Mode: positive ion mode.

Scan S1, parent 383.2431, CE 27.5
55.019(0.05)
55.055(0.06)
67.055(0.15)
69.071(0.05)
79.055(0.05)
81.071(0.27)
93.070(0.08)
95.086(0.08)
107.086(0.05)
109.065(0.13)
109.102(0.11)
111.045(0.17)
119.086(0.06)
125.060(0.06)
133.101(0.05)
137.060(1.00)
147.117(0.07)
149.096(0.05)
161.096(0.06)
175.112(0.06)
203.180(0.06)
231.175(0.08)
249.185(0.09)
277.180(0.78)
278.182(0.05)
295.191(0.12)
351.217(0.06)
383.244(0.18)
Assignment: C21H35O6+; most likely C21H34O6 as [M+H]+. No structure assigned.

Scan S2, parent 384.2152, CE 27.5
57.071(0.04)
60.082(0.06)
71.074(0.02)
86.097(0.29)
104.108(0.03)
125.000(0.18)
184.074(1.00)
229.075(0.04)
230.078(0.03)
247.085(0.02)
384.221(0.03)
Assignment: A weak lead: LPC 8:0, C16H34NO7P, [M+H]+.

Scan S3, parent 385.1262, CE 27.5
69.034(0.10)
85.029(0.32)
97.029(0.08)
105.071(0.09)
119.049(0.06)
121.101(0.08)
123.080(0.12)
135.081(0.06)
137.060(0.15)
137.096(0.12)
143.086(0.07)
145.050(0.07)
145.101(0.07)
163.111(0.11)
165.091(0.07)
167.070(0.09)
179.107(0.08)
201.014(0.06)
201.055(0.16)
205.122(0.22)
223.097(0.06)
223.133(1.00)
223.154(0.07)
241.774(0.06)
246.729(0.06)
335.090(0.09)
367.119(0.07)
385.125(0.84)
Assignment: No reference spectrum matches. Formula: undetermined. By mass alone: 137.096 C9H13O+, 123.080 C8H11O+, 97.029 C5H5O2+.

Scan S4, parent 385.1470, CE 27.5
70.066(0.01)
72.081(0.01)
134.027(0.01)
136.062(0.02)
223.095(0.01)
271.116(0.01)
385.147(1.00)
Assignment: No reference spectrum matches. Formula: undetermined. Neutral losses: C6H10O5 to 223.095. By mass alone: 136.062 C5H6N5+. Possible markers: 136.062 (protonated adenine).

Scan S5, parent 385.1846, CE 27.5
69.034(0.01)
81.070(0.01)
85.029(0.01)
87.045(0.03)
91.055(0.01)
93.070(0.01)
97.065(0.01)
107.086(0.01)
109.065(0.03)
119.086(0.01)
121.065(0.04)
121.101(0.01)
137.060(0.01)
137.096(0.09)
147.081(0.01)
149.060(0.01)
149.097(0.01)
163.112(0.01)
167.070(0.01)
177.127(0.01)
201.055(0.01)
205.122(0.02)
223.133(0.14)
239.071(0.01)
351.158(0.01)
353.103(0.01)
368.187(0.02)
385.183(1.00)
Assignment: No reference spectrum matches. Ranked ion formulas (unconfirmed): C19H29O8+, score 0.25. Neutral losses: C6H10O5 to 223.133, C6H12O6 to 205.122. By mass alone: 137.096 C9H13O+, 121.065 C8H9O+, 109.065 C7H9O+.

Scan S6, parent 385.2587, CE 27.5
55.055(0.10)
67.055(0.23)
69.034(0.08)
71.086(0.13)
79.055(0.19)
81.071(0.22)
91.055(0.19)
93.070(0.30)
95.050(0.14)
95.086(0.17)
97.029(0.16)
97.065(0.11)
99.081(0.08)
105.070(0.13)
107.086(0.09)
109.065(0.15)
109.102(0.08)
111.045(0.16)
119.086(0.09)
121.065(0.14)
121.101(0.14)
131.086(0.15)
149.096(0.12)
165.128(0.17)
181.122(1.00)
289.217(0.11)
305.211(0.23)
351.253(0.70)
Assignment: C21H37O6+; most likely C21H36O6 as [M+H]+. No structure assigned.

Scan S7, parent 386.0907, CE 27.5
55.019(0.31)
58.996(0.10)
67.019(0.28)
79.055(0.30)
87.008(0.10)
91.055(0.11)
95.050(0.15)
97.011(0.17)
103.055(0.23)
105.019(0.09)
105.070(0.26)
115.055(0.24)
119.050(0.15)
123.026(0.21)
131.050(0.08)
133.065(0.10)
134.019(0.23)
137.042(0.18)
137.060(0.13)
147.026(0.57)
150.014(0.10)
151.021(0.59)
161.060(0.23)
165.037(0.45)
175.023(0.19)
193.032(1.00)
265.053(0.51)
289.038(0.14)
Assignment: Ion formula probably C16H20NO8S+.

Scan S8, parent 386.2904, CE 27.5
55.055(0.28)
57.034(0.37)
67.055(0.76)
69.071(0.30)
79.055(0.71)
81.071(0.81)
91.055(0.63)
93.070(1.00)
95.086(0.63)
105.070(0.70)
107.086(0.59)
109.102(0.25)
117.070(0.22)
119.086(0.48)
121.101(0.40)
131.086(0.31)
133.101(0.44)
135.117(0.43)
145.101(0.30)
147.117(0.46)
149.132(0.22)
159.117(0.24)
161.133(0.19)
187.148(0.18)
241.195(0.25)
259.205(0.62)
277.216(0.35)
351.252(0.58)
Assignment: A weak lead: MG 18:3;O, C21H36O5, [M+NH4]+.

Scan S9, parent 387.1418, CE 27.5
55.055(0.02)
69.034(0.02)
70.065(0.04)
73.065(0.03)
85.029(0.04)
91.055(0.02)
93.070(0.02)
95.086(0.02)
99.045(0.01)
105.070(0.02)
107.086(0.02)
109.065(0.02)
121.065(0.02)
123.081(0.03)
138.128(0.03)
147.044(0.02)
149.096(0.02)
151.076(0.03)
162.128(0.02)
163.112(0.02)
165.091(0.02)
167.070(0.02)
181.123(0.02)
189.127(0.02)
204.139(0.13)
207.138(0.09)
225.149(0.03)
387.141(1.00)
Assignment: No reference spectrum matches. Formula: undetermined. By mass alone: 123.081 C8H11O+, 85.029 C4H5O2+, 70.065 C4H8N+. Possible markers: 70.065 (proline immonium).

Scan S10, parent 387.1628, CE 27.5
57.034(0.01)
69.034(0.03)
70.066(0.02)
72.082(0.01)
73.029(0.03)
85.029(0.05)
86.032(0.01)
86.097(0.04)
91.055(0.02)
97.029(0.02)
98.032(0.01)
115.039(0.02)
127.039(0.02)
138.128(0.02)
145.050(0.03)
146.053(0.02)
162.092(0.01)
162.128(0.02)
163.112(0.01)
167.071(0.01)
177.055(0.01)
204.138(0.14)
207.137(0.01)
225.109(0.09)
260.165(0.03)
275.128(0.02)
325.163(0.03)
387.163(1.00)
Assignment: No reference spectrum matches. Formula: undetermined. Neutral losses: C6H10O5 to 225.109. By mass alone: 145.050 C6H9O4+, 115.039 C5H7O3+, 85.029 C4H5O2+.

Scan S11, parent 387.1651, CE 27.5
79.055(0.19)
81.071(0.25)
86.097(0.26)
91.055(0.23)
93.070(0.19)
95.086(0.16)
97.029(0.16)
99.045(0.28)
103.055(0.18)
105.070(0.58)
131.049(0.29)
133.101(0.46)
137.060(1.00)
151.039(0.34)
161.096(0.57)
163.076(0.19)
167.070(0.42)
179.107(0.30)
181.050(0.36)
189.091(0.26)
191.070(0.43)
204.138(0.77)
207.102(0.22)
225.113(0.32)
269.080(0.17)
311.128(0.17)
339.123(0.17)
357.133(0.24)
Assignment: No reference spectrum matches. Formula: undetermined. Neutral losses: C6H10O5 to 225.113, C6H12O6 to 207.102. By mass alone: 137.060 C8H9O2+, 133.101 C10H13+, 105.070 C8H9+.

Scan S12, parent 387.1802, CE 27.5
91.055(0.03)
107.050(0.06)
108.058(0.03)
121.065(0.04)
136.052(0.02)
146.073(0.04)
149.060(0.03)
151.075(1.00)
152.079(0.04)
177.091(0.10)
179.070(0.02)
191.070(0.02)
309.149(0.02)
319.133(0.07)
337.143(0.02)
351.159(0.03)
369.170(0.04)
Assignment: [M+H]+ of C22H26O6; best candidate, uncertain: Arctigenin methyl ether, COc1ccc(CC2COC(=O)C2Cc2ccc(OC)c(OC)c2)cc1OC. Likely class: Furanoid lignans.
Possible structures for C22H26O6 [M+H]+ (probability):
Arctigenin methyl ether, COc1ccc(CC2COC(=O)C2Cc2ccc(OC)c(OC)c2)cc1OC (0.53)
none of these (0.47)

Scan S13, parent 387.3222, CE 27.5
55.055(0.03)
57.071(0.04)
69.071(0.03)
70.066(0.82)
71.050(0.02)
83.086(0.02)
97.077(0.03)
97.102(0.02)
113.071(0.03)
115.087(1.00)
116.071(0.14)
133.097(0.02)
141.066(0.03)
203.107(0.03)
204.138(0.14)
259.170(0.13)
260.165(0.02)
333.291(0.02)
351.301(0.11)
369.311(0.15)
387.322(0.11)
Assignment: [M+H]+ of C21H42N2O4; a weak lead is 3-hydroxyhexadecanoyl ornithine, CCCCCCCCCCCCCC(O)CC(=O)NC(CCCN)C(=O)O or something close to it. Likely class: Carboxylic acids and derivatives.
Possible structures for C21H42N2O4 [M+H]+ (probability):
3-hydroxyhexadecanoyl ornithine, CCCCCCCCCCCCCC(O)CC(=O)NC(CCCN)C(=O)O (0.54)
none of these (0.46)

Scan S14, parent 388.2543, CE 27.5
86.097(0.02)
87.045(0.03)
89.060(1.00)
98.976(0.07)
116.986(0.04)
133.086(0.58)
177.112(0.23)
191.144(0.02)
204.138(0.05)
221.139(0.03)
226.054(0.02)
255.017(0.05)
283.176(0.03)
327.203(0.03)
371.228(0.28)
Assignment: [M+NH4]+ of C16H34O9, probably Octaethylene glycol, OCCOCCOCCOCCOCCOCCOCCOCCO. Likely class: Organooxygen compounds.
Possible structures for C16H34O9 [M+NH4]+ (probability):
Octaethylene glycol, OCCOCCOCCOCCOCCOCCOCCOCCO (0.89)
none of these (0.11)

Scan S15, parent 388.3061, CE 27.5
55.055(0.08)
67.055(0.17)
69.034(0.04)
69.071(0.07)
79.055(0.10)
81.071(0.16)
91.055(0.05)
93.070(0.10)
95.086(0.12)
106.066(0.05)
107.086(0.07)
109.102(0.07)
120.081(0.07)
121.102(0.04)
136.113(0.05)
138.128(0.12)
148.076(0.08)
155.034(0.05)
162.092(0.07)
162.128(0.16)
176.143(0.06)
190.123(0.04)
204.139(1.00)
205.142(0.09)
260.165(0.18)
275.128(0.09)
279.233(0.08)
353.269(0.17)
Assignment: Ion formula probably C21H42NO5+.

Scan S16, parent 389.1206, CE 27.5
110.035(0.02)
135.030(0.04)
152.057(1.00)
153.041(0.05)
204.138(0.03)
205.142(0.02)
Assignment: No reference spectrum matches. Formula: undetermined.

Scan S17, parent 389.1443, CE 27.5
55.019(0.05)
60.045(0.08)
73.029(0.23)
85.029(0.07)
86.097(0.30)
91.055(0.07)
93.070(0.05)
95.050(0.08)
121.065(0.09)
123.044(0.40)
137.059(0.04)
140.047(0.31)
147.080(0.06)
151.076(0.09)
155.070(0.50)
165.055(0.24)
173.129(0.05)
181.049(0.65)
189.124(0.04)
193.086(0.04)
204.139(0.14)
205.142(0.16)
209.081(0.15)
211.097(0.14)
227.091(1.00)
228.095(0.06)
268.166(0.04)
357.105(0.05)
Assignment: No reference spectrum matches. Formula: undetermined. Neutral losses: C6H10O5 to 227.091, C6H12O6 to 209.081. By mass alone: 155.070 C8H11O3+, 123.044 C7H7O2+, 86.097 C5H12N+. Possible markers: 86.097 (leucine or isoleucine immonium).

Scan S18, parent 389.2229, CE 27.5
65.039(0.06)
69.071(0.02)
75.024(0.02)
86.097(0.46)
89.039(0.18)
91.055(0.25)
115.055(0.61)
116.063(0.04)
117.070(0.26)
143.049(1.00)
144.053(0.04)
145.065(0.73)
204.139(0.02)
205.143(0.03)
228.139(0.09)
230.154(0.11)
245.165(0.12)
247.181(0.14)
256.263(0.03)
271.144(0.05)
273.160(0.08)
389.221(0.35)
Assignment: Ion formula probably C25H29N2O2+.
Possible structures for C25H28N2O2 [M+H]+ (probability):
Cinperene, O=C1CCC(c2ccccc2)(C2CCN(CC=Cc3ccccc3)CC2)C(=O)N1 (0.30)
Cc1ccc(C=CC(=O)N2CCCN(C(=O)C=Cc3ccc(C)cc3)CC2)cc1 (0.07)
none of these (0.63)

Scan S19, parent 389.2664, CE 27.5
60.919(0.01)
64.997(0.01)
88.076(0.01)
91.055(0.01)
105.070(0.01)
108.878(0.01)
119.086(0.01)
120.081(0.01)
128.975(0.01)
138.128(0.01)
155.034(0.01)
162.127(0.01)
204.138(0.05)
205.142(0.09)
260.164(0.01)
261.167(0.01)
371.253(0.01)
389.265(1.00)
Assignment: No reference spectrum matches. Formula: undetermined. By mass alone: 120.081 C8H10N+, 91.055 C7H7+, 88.076 C4H10NO+.

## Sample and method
Organism listed for the study: Sagittaria trifolia
Mass spectrometer: Q Exactive
Title: Reference metabolome of Sagittaria trifolia, several tissues, redundant spectra removed
